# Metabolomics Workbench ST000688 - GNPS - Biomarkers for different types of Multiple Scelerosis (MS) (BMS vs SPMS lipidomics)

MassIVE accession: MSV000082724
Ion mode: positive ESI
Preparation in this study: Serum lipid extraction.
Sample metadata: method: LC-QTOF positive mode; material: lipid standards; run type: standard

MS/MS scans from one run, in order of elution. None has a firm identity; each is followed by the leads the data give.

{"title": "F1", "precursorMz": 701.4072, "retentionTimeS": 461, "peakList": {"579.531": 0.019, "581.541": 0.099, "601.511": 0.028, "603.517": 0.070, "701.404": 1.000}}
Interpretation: Best ion formula, uncertain: C42H63KO4P+. Another ion of the same compound would help confirm this.

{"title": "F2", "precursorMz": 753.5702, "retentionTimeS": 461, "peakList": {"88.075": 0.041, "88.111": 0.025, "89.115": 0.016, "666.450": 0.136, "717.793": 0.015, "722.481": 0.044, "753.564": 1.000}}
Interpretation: Low-mass fragments fit 88.111 C5H14N+, 88.075 C4H10NO+. No formula scored well. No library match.

{"title": "F3", "precursorMz": 780.5621, "retentionTimeS": 462, "peakList": {"118.122": [0.298, "C6H16NO+"], "720.440": 0.050, "744.458": 0.142, "780.562": [1.000, "C43H84KNO6P+ precursor"]}}
Interpretation: Best ion formula, uncertain: C43H84KNO6P+. Another ion of the same compound would help confirm this. Estimated probability 0.82.

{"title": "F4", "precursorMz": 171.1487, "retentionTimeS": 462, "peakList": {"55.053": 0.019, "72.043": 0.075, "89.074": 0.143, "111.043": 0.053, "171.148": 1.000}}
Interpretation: Ion C9H19N2O+, likely [M+H]+ of C9H18N2O; structure open.

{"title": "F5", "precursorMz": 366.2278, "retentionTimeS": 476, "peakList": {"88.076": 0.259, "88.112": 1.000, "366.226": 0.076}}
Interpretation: Low-mass fragments fit 88.112 C5H14N+, 88.076 C4H10NO+. Ranked ion formulas (unconfirmed): C20H32NO5+ 0.22. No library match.

{"title": "F6", "precursorMz": 696.6458, "retentionTimeS": 479, "peakList": {"311.294": [0.325, "C20H39O2+"], "579.533": [0.018, "C37H71O4+"], "580.535": 0.016, "581.539": 0.221, "696.648": [1.000, "C43H86NO5+ precursor"]}}
Interpretation: Tentatively 2-hydroxyethyl-methyl-bis(2-octadecanoyloxyethyl)azanium, CCCCCCCCCCCCCCCCCC(=O)OCC[N+](C)(CCO)CCOC(=O)CCCCCCCCCCCCCCCCC or a related isomer (C43H86NO5, [M]+). Estimated probability 0.51.
Chance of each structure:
- 2-hydroxyethyl-methyl-bis(2-octadecanoyloxyethyl)azanium, CCCCCCCCCCCCCCCCCC(=O)OCC[N+](C)(CCO)CCOC(=O)CCCCCCCCCCCCCCCCC as [M]+ 0.41
- CCCCCCCCCCCCCCCCCC(=O)OCCN(CCCO)CCOC(=O)CCCCCCCCCCCCCCCCC as [M+H]+ 0.07
- something else 0.52

{"title": "F7", "precursorMz": 614.5692, "retentionTimeS": 505, "peakList": {"313.272": [0.116, "C19H37O3+"], "327.288": [0.192, "C20H39O3+"], "341.303": [0.114, "C21H41O3+"], "579.532": [1.000, "C37H71O4+"], "614.569": [0.138, "C37H76NO5+ precursor"]}}
Interpretation: Best ion formula, uncertain: C37H76NO5+.

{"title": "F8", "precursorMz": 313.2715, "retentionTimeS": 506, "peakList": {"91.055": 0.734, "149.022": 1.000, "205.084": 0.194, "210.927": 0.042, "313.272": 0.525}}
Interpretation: Best ion formula, uncertain: C19H37O3+. A better scan would help confirm this.

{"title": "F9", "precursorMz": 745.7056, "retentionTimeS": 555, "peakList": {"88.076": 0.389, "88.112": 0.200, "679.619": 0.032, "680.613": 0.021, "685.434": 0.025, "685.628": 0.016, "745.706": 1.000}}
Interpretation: Low-mass fragments fit 88.112 C5H14N+, 88.076 C4H10NO+. No formula scored well. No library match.

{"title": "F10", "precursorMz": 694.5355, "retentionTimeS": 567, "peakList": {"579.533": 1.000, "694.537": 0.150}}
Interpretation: Composition C37H77NO8P+; not identified further.

{"title": "F11", "precursorMz": 313.1410, "retentionTimeS": 571, "peakList": {"91.055": [0.725, "C7H7+"], "121.028": [0.050, "C7H5O2+"], "149.022": [1.000, "C8H5O3+"], "205.085": [0.230, "C12H13O3+"], "210.927": 0.070, "313.144": [0.137, "C19H21O4+ precursor"]}}
Interpretation: [M+H]+ of C19H20O4; probably Benzyl butyl phthalate, CCCCOC(=O)c1ccccc1C(=O)OCc1ccccc1 or a near isomer. Estimated probability 0.81.
Chance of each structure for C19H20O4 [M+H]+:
- Benzyl butyl phthalate, CCCCOC(=O)c1ccccc1C(=O)OCc1ccccc1 0.45
- something else 0.55

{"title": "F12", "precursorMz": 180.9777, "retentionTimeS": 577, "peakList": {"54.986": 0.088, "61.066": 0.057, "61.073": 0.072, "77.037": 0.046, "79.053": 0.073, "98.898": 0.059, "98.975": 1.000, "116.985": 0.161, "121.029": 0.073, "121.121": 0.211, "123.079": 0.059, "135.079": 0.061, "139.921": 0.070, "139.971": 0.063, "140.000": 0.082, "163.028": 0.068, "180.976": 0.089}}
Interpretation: Likely inorganic or metal-containing ion. A better scan would help confirm this. Estimated probability 0.74.

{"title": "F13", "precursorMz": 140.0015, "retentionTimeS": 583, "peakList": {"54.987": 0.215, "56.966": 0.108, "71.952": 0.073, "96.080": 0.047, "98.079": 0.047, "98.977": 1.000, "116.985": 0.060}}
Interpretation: Likely inorganic or metal-containing ion. Estimated probability 0.80.

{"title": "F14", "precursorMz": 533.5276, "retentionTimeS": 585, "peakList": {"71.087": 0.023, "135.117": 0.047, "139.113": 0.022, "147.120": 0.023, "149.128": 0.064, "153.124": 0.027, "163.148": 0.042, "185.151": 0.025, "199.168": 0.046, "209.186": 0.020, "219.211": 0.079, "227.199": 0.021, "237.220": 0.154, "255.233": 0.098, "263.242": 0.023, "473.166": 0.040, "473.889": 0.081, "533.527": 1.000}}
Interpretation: Low-mass fragments fit 163.148 C12H19+, 135.117 C10H15+, 71.087 C5H11+. No formula scored well. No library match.

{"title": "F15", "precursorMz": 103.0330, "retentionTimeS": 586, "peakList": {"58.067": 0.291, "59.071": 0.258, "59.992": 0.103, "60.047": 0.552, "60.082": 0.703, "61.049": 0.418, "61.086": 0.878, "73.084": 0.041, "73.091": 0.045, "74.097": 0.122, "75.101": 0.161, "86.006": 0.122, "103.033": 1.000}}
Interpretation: Precursor loses NH3 to 86.006. No formula scored well. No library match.

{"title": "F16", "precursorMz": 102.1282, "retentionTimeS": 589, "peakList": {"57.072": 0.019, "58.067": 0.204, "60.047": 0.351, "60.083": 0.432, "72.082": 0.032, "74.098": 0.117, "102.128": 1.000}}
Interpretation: Best ion formula, uncertain: C6H16N+.

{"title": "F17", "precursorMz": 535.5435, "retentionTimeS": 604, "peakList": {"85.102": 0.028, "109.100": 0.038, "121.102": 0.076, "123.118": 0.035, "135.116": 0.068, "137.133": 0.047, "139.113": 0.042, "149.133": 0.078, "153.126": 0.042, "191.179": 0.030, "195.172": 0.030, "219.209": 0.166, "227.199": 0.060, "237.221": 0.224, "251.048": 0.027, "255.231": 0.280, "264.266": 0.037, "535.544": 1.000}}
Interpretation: Ranked ion formulas (unconfirmed): C36H71O2+ 0.80. If C36H71O2+: assigned ions: 255.231 C16H31O2+, 237.221 C16H29O+, 227.199 C14H27O2+, 219.209 C16H27+, 191.179 C14H23+, 153.126 C10H17O+, 149.133 C11H17+, 137.133 C10H17+, 135.116 C10H15+, 123.118 C9H15+, 121.102 C9H13+, 109.100 C8H13+, 85.102 C6H13+. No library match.

{"title": "F18", "precursorMz": 561.5584, "retentionTimeS": 604, "peakList": {"95.087": [0.026, "C7H11+"], "97.101": [0.043, "C7H13+"], "121.103": 0.042, "135.117": [0.041, "C10H15+"], "139.110": [0.042, "C9H15O+"], "143.105": 0.034, "149.135": 0.022, "209.192": 0.061, "223.205": [0.049, "C15H27O+"], "237.219": [0.108, "C16H29O+"], "255.230": [0.110, "C16H31O2+"], "265.253": [0.044, "C18H33O+"], "283.846": 0.027, "325.275": 0.044, "501.112": 0.027, "519.411": 0.083, "543.544": 0.028, "561.559": [1.000, "C38H73O2+ precursor"]}}
Interpretation: Best ion formula, uncertain: C38H73O2+. Estimated probability 0.54.
Chance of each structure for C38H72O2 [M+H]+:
- [(Z)-docos-15-enyl] (Z)-hexadec-6-enoate, CCCCCCC=CCCCCCCCCCCCCCCOC(=O)CCCCC=CCCCCCCCCC 0.05
- [(Z)-docos-12-enyl] (Z)-hexadec-6-enoate, CCCCCCCCCC=CCCCCCCCCCCCOC(=O)CCCCC=CCCCCCCCCC 0.04
- [(Z)-docos-8-enyl] (Z)-hexadec-6-enoate, CCCCCCCCCC=CCCCCC(=O)OCCCCCCCC=CCCCCCCCCCCCCC 0.04
- [(Z)-docos-7-enyl] (Z)-hexadec-6-enoate, CCCCCCCCCC=CCCCCC(=O)OCCCCCCC=CCCCCCCCCCCCCCC 0.03
- [(Z)-docos-10-enyl] (Z)-hexadec-6-enoate, CCCCCCCCCC=CCCCCC(=O)OCCCCCCCCCC=CCCCCCCCCCCC 0.03
- something else 0.81

{"title": "F19", "precursorMz": 834.7470, "retentionTimeS": 620, "peakList": {"313.270": 0.025, "535.469": [0.138, "C34H63O4+"], "537.484": [0.159, "C34H65O4+"], "547.467": [0.065, "C35H63O4+"], "549.485": [0.142, "C35H65O4+"], "561.486": [0.148, "C36H65O4+"], "563.500": [0.359, "C36H67O4+"], "575.501": [0.096, "C37H67O4+"], "577.517": [0.060, "C37H69O4+"], "589.510": 0.025, "834.750": [1.000, "C52H100NO6+ precursor"]}}
Interpretation: Best ion formula, uncertain: C52H100NO6+.

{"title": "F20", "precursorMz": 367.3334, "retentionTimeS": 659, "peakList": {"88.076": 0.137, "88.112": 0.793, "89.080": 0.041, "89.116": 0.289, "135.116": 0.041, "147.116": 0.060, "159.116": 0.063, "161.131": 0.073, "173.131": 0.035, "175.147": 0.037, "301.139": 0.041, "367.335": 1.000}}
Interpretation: Low-mass fragments fit 88.112 C5H14N+, 88.076 C4H10NO+. No formula scored well. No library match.

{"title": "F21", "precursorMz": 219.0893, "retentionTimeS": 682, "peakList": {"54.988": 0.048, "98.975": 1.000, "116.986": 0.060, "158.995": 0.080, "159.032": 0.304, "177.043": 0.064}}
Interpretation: Likely metal adduct ion. Estimated probability 0.71.

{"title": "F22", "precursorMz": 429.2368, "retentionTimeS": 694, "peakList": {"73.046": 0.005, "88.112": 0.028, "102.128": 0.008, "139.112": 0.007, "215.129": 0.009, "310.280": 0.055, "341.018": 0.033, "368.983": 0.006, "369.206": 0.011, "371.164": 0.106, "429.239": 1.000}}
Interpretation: Low-mass fragments fit 102.128 C6H16N+, 88.112 C5H14N+. No formula scored well. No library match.
